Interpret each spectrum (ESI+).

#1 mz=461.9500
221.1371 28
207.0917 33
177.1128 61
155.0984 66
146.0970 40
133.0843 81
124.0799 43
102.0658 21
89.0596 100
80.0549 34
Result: By mass alone: 146.0970 C10H12N+, 89.0596 C4H9O2+. Possible markers: 89.0596 (polyethylene glycol unit). tR 225 s.

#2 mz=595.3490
595.3469 100 C33H47N4O6+ (precursor)
593.3300 24
471.2663 36
470.2633 33 C26H36N3O5+ (C7H11NO lost)
459.9313 8
346.1853 13 C14H26N4O6+•
345.1787 83 C19H25N2O4+
344.1722 14 C19H24N2O4+•
343.1653 15 C19H23N2O4+
304.1509 7 C12H22N3O6+
Result: Ion formula probably C33H47N4O6+. (p = 0.61). tR 226 s.

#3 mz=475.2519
475.2509 100 C21H40NaO10+ (precursor)
254.1420 8
177.1116 21 C8H17O4+
155.0978 7
146.0916 6
144.0769 7
133.0851 43 C6H13O3+
124.0816 9
102.0678 26
89.0607 42
Result: Ion C21H40NaO10+, likely [M+Na]+ of C21H40O10; structure open. Another ion of the same compound would help confirm this. (p = 0.78). tR 226 s.

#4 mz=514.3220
514.3226 67 C23H48NO11+ (precursor)
497.2930 16 C23H45O11+ (NH3 lost)
480.2914 14
479.2822 42 C23H43O10+ (H2O + NH3 lost)
265.1407 17
259.1523 34 C13H23O5+
216.1357 20
215.1277 100 C11H19O4+
133.0838 57
89.0594 68 C4H9O2+
Result: Ion C23H48NO11+, likely [M+NH4]+ of C23H44O11; structure open. (p = 0.87). tR 228 s.
Ranked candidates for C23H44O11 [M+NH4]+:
O=C(O)CCCCCCCC(=O)OCCOCCOCCOCCOCCOCCOCCO (in silico), p=0.20
other, p=0.80

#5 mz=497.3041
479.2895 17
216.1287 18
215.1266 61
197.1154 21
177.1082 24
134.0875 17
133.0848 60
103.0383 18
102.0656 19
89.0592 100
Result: By mass alone: 103.0383 C4H7O3+, 102.0656 C3H8N3O+, 89.0592 C4H9O2+. Possible markers: 89.0592 (polyethylene glycol unit). tR 228 s.

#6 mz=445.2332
445.2338 59 C25H29N6O2+ (precursor)
431.3369 10
430.3269 58
401.3171 10
211.1416 14 C9H17N5O+•
208.0902 16
207.0918 100 C14H11N2+
193.1332 9 C11H17N2O+
191.0745 7
180.0817 12
Result: Ion formula probably C25H29N6O2+. (p = 0.54). tR 229 s.
Ranked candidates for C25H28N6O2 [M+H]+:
CCCc1nc(C(C)(C)O)c(C(C)=O)n1Cc1ccc(-c2ccccc2-c2nn[nH]n2)cc1, p=0.08
CCCc1nc(C(C)C)c(C(=O)OC)n1Cc1ccc(-c2ccccc2-c2nn[nH]n2)cc1 (in silico), p=0.04
other, p=0.88

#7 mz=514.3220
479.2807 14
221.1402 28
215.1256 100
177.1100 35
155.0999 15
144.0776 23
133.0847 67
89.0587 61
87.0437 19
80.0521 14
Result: The ion is C23H48NO11+. tR 229 s.

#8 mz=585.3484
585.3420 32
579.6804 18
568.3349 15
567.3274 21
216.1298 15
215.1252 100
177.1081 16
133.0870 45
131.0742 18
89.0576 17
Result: Ion formula probably C27H53O13+. This scan alone may not settle the call. Some main peaks are unassigned, so the spectrum may be mixed. tR 233 s.

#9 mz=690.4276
690.4263 100 C31H64NO15+ (precursor)
673.3963 18 C31H61O15+ (NH3 lost)
655.4048 11
303.1811 9 C15H27O6+
260.1600 8
259.1535 9 C13H23O5+
216.1300 16
215.1260 66 C11H19O4+
133.0837 15
89.0607 8
Result: Ion C31H64NO15+, likely [M+NH4]+ of C31H60O15; structure open. This scan alone may not settle the call. (p = 0.83). tR 238 s.
Ranked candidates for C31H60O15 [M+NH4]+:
O=C(O)CCCCCCCC(=O)OCCOCCOCCOCCOCCOCCOCCOCCOCCOCCOCCO (in silico), p=0.16
other, p=0.84

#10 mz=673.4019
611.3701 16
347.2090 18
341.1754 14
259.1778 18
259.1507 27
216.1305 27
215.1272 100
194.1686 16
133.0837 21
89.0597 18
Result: Ion formula probably C31H61O15+. This scan alone may not settle the call. tR 238 s.

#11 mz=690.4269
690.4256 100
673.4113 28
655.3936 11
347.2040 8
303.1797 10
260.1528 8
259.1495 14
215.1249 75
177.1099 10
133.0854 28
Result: Ion formula probably C31H64NO15+. This scan alone may not settle the call. tR 238 s.

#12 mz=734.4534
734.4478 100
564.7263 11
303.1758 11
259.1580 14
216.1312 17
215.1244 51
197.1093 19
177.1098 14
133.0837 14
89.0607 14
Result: The ion is C33H68NO16+. This scan alone may not settle the call. tR 240 s.

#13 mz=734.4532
734.4551 80 C33H68NO16+ (precursor)
635.4118 13
601.3704 12
391.2270 15 C26H31O3+
347.1959 16
303.1821 25 C18H25NO3+•
259.1555 20 C16H21NO2+•
216.1308 22
215.1268 100 C11H19O4+
133.0883 29
Result: The ion is C33H68NO16+. This scan alone may not settle the call. (p = 0.90). tR 240 s.

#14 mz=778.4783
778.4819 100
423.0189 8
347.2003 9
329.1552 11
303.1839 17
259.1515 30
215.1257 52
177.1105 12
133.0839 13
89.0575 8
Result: The ion is C35H72NO17+. This scan alone may not settle the call. tR 243 s.

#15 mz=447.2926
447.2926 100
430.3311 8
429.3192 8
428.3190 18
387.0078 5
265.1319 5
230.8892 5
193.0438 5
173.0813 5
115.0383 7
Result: Ion formula probably C21H44NaO8+. Another ion of the same compound would help confirm this. tR 243 s.

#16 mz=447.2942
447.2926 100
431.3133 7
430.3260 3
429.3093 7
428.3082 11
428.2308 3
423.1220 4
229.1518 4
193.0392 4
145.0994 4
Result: Ion formula probably C21H44NaO8+. Another ion of the same compound would help confirm this. tR 244 s.

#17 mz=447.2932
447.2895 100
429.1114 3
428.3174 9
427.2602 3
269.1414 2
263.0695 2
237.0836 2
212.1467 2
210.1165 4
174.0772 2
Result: Ion formula probably C21H44NaO8+. Another ion of the same compound would help confirm this. tR 245 s.

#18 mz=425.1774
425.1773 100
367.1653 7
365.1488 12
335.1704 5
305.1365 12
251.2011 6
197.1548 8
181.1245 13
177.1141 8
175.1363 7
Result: Ion formula probably C19H30NaO9+. This scan alone may not settle the call. tR 248 s.

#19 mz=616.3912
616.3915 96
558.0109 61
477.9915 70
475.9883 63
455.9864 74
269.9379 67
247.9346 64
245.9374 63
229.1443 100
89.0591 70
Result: Ion formula probably C28H58NO13+. This scan alone may not settle the call. Some main peaks are unassigned, so the spectrum may be mixed. tR 248 s.

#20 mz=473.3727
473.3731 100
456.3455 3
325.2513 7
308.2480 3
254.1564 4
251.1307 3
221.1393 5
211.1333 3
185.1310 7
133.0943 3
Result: Precursor loses NH3 to 456.3455. tR 252 s.

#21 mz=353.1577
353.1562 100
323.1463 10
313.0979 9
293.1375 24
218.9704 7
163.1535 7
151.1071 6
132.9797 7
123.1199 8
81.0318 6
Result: Ion formula probably C16H26NaO7+. This scan alone may not settle the call. tR 253 s.

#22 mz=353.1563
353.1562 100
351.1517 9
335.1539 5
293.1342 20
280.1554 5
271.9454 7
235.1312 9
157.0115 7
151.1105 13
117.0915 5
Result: Ion formula probably C16H26NaO7+. tR 254 s.

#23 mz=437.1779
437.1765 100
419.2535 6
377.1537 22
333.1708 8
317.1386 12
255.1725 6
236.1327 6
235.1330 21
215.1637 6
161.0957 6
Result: Ion formula probably C20H30NaO9+. tR 254 s.

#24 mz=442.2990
440.2911 16
425.2791 33
409.0452 9
363.3381 10
335.1683 9
268.0014 9
225.0528 9
193.1158 10
157.0341 10 C3H9O7+
143.1071 100 C8H15O2+
Result: [M+NH4]+ of C20H40O9; best candidate, uncertain: CCCCCC(=O)OCCOCCOCCOCCOCCOCCOCCO. This scan alone may not settle the call. (p = 0.60). tR 255 s.
Ranked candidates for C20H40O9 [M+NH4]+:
CCCCCC(=O)OCCOCCOCCOCCOCCOCCOCCO, p=0.60
other, p=0.40

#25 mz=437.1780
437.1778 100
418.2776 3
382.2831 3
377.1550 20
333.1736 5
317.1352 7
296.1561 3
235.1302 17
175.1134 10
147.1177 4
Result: The ion is C20H30NaO9+. tR 255 s.

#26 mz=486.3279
486.3301 20 C22H48NO10+ (precursor)
469.3002 22 C22H45O10+ (NH3 lost)
469.2638 6
313.1361 4
161.1025 4
143.1066 100 C8H15O2+
133.0852 7 C6H13O3+
116.9957 4
99.0839 4
89.0591 8 C4H9O2+
Result: Ion formula probably C22H48NO10+. Another ion of the same compound would help confirm this. (p = 0.74). tR 256 s.

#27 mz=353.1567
353.1569 100 C16H26NaO7+ (precursor)
351.2167 5
293.1389 28 C16H21O5+ (H5NaO2 lost)
287.1668 6
235.1318 20 C14H19O3+ (C2H7NaO4 lost)
233.1138 13 C12H18NaO3+ (C4H8O4 lost)
200.9849 7
151.1090 5 C8H16NaO+
133.0992 6
95.0492 12 C6H7O+
Result: Ion formula probably C16H26NaO7+. (p = 0.81). tR 256 s.

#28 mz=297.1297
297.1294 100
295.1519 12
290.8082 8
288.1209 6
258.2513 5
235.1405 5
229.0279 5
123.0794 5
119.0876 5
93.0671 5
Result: The ion is C13H22NaO6+. This scan alone may not settle the call. tR 257 s.

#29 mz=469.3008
467.2479 8
456.3716 11
439.6650 9
352.7526 12
320.9543 10
288.1908 8
275.1896 11
250.9837 8
144.1039 11
143.1067 100 C8H15O2+
Result: The ion is C22H45O10+. This scan alone may not settle the call. (p = 0.92). tR 257 s.

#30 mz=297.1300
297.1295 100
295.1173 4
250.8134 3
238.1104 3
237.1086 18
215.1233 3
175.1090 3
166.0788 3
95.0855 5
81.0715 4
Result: The ion is C13H22NaO6+. This scan alone may not settle the call. tR 257 s.

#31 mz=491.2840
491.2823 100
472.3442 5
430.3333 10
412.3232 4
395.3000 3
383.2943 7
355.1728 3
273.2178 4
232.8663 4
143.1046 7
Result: Ion formula probably C22H44NaO10+. Another ion of the same compound would help confirm this. tR 257 s.

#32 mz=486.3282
486.3264 42 C22H48NO10+ (precursor)
469.3004 19 C22H45O10+ (NH3 lost)
335.2566 6 C21H35O3+ (CH13NO7 lost)
335.1883 8
319.2057 9
221.1437 6
144.1124 10
143.1061 100 C8H15O2+
133.0839 12
89.0616 15
Result: Ion formula probably C22H48NO10+. This scan alone may not settle the call. (p = 0.82). tR 257 s.

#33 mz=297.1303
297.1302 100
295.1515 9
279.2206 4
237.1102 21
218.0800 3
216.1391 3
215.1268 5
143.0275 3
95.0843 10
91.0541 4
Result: Ion formula probably C13H22NaO6+. tR 258 s.

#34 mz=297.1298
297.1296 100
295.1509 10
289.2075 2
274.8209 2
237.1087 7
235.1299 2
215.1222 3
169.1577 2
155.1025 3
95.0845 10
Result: The ion is C13H22NaO6+. This scan alone may not settle the call. tR 259 s.

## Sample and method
Organism: Homo sapiens
Mass spectrometer: maXis impact HD
Method: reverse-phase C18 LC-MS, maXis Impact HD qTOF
Extract: 90% ethanol-water
Material: stool (fecal swab)
Dataset: American Gut Phase 1 - Metabolomics
